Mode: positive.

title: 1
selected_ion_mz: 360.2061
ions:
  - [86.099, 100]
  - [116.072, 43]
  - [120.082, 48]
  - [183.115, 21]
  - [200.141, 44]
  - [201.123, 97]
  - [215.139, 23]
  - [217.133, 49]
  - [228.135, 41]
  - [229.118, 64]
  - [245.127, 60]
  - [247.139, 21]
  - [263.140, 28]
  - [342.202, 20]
Fragments with one fitting formula: 116.072 C5H10NO2+. Elutes at 174 s.

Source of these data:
Species: Mus musculus
Instrument: maXis
Material: feces
Treatment: high-fat diet
Genotype: Cd8a knockout
Time: 11 months
Method: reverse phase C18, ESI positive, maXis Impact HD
Strain: C57Bl/6
Health: SI, NASH, obese, CD8KO
Extract: ethanol-water (9:1)
Antibiotics: none
Title: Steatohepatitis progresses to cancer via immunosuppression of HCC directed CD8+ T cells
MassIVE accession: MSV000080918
